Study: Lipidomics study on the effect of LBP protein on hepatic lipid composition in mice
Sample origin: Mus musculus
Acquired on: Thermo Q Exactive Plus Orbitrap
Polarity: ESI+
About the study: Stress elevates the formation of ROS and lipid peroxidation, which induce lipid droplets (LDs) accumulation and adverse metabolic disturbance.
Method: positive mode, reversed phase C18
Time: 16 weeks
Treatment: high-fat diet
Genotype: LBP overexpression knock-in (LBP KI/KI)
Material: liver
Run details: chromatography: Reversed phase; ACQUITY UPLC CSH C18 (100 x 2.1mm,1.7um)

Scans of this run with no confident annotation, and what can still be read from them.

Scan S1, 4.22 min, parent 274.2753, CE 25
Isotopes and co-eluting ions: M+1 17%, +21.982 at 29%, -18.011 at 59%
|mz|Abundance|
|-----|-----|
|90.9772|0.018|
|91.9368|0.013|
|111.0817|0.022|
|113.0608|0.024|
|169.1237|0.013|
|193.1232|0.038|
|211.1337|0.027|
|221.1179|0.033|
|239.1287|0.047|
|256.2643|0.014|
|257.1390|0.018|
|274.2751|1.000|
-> Tentative composition C16H36NO2+.

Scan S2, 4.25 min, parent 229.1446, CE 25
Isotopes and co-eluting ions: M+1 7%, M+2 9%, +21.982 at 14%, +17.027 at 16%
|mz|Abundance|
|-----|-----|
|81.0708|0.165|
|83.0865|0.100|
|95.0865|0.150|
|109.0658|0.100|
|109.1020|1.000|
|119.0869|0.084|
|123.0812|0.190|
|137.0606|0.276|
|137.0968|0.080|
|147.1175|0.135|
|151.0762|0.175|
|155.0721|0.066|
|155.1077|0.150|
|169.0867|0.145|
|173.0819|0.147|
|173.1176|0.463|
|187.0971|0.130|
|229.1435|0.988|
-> Mass differences fit C3H6 to 187.0971, C4H8 to 173.0819, C6H10O4 to 83.0865. Small ions: 155.1077 C9H15O2+, 155.0721 C8H11O3+, 123.0812 C8H11O+, 109.1020 C8H13+, 109.0658 C7H9O+, 95.0865 C7H11+, 83.0865 C6H11+, 81.0708 C6H9+.

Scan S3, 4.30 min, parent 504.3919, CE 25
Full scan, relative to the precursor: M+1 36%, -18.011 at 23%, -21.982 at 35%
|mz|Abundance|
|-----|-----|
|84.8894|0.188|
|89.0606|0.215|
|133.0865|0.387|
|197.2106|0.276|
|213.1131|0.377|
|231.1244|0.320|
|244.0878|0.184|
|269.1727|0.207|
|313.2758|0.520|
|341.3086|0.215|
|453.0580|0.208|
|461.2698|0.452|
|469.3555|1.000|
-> Ion C27H54NO7+, likely [M+NH4]+ of C27H50O7; structure open. Class: Glycerolipids. A better scan would help confirm this. Estimated probability 0.91.
Assigned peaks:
m/z 469.3555 C27H49O6+ (H2O + NH3 lost)
m/z 341.3086 C21H41O3+ (C6H13NO4 lost)
m/z 313.2758 C19H37O3+ (C8H17NO4 lost)
m/z 231.1244 C11H19O5+
m/z 213.1131 C11H17O4+

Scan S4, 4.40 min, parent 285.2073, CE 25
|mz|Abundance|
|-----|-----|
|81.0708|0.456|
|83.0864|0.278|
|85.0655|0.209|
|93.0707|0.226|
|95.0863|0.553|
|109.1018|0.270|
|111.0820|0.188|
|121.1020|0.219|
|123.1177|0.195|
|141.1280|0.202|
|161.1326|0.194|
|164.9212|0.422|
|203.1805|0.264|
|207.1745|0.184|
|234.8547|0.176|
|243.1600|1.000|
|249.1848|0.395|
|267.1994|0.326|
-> Composition C16H29O4+; not identified further. Estimated probability 0.98. The spectrum may be mixed.
Assigned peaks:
m/z 203.1805 C15H23+ (CH6O4 lost)
m/z 141.1280 C9H17O+ (C7H12O3 lost)
m/z 123.1177 C9H15+ (C7H14O4 lost)
m/z 121.1020 C9H13+ (C7H16O4 lost)
m/z 111.0820 C7H11O+ (C9H18O3 lost)
m/z 109.1018 C8H13+ (C8H16O4 lost)
m/z 95.0863 C7H11+ (C9H18O4 lost)
m/z 93.0707 C7H9+ (C9H20O4 lost)
m/z 85.0655 C5H9O+
m/z 83.0864 C6H11+
m/z 81.0708 C6H9+

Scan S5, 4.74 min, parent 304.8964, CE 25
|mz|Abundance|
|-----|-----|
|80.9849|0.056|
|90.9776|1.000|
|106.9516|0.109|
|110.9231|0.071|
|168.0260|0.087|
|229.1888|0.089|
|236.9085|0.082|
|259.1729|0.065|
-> Reads as inorganic or metal-containing ion. A better scan would help confirm this. Estimated probability 0.78.

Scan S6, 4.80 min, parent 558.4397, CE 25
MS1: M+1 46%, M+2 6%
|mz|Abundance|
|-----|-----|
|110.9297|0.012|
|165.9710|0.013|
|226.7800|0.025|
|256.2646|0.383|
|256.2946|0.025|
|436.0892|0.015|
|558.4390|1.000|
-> Tentative formulas, best first: C31H60NO7+, score 0.26.

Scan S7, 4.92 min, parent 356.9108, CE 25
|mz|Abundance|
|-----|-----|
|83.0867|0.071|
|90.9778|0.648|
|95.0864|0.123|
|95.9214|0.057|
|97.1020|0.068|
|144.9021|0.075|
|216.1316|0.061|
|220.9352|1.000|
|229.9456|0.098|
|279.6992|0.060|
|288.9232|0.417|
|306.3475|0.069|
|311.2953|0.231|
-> Small ions: 97.1020 C7H13+, 95.0864 C7H11+, 83.0867 C6H11+.

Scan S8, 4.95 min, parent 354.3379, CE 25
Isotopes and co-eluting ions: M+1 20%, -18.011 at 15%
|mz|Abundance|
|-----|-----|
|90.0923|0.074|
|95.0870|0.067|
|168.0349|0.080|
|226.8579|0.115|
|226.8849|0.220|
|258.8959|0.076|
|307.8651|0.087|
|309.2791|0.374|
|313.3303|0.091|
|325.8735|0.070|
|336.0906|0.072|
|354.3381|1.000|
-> Composition C22H44NO2+; not identified further. A better scan would help confirm this.

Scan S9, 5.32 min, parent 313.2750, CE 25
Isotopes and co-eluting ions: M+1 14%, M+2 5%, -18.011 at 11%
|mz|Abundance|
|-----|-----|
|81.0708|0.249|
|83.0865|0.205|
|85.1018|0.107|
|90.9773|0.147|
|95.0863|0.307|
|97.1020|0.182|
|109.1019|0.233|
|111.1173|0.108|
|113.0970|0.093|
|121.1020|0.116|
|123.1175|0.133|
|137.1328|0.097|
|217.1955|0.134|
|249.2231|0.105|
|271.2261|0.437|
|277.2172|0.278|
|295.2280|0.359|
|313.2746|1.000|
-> Composition C19H37O3+; not identified further. Possibly formed in the source. Estimated probability 0.99.
Assigned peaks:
m/z 313.2746 precursor
m/z 249.2231 C17H29O+ (C2H8O2 lost)
m/z 137.1328 C10H17+ (C9H20O3 lost)
m/z 123.1175 C9H15+ (C10H22O3 lost)
m/z 121.1020 C9H13+ (C10H24O3 lost)
m/z 113.0970 C7H13O+
m/z 111.1173 C8H15+
m/z 109.1019 C8H13+
m/z 97.1020 C7H13+
m/z 95.0863 C7H11+
m/z 85.1018 C6H13+
m/z 83.0865 C6H11+
m/z 81.0708 C6H9+

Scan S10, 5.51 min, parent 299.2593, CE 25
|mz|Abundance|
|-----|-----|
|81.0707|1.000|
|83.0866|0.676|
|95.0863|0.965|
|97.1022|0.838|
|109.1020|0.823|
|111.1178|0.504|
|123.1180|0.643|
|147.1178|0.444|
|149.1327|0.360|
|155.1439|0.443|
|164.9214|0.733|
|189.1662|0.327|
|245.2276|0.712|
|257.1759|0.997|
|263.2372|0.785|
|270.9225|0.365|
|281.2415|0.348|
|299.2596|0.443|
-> Ion C18H35O3+, likely [M+H]+ of C18H34O3; structure open. Estimated probability 0.76. The spectrum may be mixed.
Assigned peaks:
m/z 299.2596 precursor
m/z 245.2276 C18H29+ (3 H2O lost)
m/z 155.1439 C10H19O+ (C8H16O2 lost)
m/z 147.1178 C11H15+ (C7H20O3 lost)
m/z 123.1180 C9H15+ (C9H20O3 lost)
m/z 111.1178 C8H15+ (C10H20O3 lost)
m/z 109.1020 C8H13+ (C10H22O3 lost)
m/z 97.1022 C7H13+
m/z 95.0863 C7H11+
m/z 83.0866 C6H11+
m/z 81.0707 C6H9+
Candidates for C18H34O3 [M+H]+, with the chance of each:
FA 18:1+1O, CCCCCCCCC1OC1CCCCCCCC(=O)O, p=11%
10-Oxooctadecanoic acid, CCCCCCCCC(=O)CCCCCCCCC(=O)O, p=5%
12-Oxooctadecanoic acid, CCCCCCC(=O)CCCCCCCCCCC(=O)O, p=4%
not listed, p=80%

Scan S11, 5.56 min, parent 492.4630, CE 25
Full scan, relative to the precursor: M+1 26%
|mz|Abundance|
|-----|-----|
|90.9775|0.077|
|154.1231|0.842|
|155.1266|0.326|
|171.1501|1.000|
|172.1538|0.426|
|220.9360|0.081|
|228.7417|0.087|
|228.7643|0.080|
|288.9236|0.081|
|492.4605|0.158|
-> Ion C31H59N2O2+, likely [M+H]+ of C31H58N2O2; structure open. The selected precursor is its M+1 isotope peak. Estimated probability 0.80.

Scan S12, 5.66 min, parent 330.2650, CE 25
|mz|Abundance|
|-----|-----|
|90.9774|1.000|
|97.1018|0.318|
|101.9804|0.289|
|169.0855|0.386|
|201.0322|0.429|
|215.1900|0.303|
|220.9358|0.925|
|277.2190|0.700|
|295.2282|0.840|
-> Tentative composition C18H36NO4+. A better scan would help confirm this. The spectrum may be mixed.

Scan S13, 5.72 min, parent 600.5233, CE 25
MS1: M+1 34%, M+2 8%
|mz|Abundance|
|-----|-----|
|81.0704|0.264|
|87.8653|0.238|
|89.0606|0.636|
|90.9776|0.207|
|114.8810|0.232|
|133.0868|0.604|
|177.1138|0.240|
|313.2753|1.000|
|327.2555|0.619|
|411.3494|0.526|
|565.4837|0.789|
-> Tentative composition C35H70NO6+.
Assigned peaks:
m/z 411.3494 C25H47O4+ (C10H23NO2 lost)
m/z 327.2555 C19H35O4+
m/z 313.2753 C19H37O3+
m/z 81.0704 C6H9+

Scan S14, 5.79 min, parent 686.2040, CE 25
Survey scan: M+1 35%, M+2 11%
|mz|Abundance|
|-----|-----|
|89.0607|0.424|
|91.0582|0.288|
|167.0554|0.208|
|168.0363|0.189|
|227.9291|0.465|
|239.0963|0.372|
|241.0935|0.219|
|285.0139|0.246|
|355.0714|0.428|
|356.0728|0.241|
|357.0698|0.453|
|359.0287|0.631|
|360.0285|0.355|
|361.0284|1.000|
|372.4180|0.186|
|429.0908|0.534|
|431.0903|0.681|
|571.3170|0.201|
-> Small ions: 89.0607 C4H9O2+. Possible markers: 89.0607 (polyethylene glycol unit).

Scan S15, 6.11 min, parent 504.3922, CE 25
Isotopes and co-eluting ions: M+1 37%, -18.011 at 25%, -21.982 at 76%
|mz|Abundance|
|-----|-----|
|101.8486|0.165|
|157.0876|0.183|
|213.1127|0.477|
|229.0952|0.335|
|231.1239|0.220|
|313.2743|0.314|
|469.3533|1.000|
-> Composition C27H54NO7+; not identified further. A better scan would help confirm this.

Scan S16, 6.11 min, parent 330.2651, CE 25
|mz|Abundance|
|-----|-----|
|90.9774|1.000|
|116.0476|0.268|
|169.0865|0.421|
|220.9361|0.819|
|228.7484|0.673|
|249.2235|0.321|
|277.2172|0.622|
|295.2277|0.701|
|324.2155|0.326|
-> Composition C18H36NO4+; not identified further. A better scan would help confirm this. The spectrum may be mixed.

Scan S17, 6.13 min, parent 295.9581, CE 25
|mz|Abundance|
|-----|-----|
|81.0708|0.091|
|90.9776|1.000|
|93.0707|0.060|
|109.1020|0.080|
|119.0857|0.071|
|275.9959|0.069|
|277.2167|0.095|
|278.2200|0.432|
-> Reads as inorganic or metal-containing ion. Estimated probability 0.80. The spectrum may be mixed.

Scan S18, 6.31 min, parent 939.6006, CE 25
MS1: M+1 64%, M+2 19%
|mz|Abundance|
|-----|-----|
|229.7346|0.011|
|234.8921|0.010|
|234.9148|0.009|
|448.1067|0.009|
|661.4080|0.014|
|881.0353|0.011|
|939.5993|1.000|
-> Tentative composition C56H84NaO10+. This ion alone may not settle the call.

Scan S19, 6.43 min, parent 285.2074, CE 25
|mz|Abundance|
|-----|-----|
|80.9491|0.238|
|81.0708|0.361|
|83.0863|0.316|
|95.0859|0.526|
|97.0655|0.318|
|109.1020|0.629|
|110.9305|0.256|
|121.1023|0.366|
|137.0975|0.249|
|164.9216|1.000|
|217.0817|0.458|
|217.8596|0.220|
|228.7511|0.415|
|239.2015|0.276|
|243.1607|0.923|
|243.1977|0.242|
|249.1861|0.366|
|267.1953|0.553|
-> Tentative composition C16H29O4+. Estimated probability 0.85. The spectrum may be mixed.
Assigned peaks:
m/z 249.1861 C16H25O2+ (2 H2O lost)
m/z 243.1977 C14H27O3+ (C2H2O lost)
m/z 243.1607 C13H23O4+ (C3H6 lost)
m/z 137.0975 C9H13O+ (C7H16O3 lost)
m/z 121.1023 C9H13+ (C7H16O4 lost)
m/z 109.1020 C8H13+ (C8H16O4 lost)
m/z 97.0655 C6H9O+ (C10H20O3 lost)
m/z 95.0859 C7H11+ (C9H18O4 lost)
m/z 83.0863 C6H11+
m/z 81.0708 C6H9+
Candidates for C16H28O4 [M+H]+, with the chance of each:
Asperic acid, CC(=CC(C)CC(C)C(=O)O)C1CCC(C)(C(C)O)O1, p=13%
not listed, p=87%

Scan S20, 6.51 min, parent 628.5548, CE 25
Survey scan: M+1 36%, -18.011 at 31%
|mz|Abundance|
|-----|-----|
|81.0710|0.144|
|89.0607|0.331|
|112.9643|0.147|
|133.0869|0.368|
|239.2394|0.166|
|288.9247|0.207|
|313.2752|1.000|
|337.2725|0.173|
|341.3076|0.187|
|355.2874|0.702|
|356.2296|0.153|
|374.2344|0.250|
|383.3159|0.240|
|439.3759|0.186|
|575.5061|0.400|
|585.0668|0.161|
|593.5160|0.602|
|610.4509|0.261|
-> Ion C37H74NO6+, likely [M+NH4]+ of C37H70O6; structure open. Class: Glycerolipids. Estimated probability 0.81.
Assigned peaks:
m/z 575.5061 C37H67O4+ (2 H2O + NH3 lost)
m/z 355.2874 C21H39O4+
m/z 341.3076 C21H41O3+
m/z 313.2752 C19H37O3+
m/z 239.2394 C16H31O+
m/z 81.0710 C6H9+

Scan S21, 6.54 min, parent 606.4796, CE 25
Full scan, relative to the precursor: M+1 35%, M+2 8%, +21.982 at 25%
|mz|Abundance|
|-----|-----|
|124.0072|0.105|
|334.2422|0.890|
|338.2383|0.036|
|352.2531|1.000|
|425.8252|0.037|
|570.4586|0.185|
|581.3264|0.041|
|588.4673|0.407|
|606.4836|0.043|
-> Composition C33H68NO6S+; not identified further. A better scan would help confirm this.

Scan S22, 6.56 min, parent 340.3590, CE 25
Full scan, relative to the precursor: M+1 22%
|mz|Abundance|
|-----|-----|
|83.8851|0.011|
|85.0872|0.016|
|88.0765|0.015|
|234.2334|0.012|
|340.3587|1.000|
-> Tentative composition C22H46NO+. This ion alone may not settle the call.

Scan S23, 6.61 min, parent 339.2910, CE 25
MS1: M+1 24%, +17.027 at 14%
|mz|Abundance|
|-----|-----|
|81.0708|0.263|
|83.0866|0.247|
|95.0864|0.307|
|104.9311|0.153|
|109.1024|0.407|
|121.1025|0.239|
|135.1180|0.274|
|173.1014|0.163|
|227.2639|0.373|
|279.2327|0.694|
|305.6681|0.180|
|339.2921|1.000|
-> Composition C21H39O3+; not identified further. Estimated probability 1.00.
Assigned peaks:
m/z 339.2921 precursor
m/z 135.1180 C10H15+
m/z 121.1025 C9H13+
m/z 109.1024 C8H13+
m/z 95.0864 C7H11+
m/z 83.0866 C6H11+
m/z 81.0708 C6H9+

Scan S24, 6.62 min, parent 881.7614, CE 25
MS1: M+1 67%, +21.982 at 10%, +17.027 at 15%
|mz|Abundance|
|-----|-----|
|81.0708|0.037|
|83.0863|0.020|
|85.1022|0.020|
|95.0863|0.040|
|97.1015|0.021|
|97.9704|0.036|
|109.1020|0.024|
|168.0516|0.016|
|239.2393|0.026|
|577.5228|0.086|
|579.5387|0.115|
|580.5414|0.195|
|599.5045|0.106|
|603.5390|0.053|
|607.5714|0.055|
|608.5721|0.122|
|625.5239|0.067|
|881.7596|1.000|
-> Composition C55H102NaO6+; not identified further. Class: Glycerolipids. Estimated probability 0.94.
Assigned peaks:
m/z 881.7596 precursor
m/z 625.5239 C39H70NaO4+
m/z 607.5714 C39H75O4+
m/z 599.5045 C37H68NaO4+
m/z 239.2393 C16H31O+
m/z 109.1020 C8H13+
m/z 97.1015 C7H13+
m/z 95.0863 C7H11+
m/z 85.1022 C6H13+
m/z 83.0863 C6H11+
m/z 81.0708 C6H9+

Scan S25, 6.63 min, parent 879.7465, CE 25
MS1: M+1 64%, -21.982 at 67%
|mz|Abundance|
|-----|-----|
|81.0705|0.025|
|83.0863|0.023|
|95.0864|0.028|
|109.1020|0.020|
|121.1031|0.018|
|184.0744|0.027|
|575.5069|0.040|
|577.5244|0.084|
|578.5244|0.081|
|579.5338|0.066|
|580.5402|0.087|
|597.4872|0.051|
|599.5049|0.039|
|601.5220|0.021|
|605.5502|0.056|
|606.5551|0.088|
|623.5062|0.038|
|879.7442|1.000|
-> Small ions: 109.1020 C8H13+, 95.0864 C7H11+, 83.0863 C6H11+, 81.0705 C6H9+.
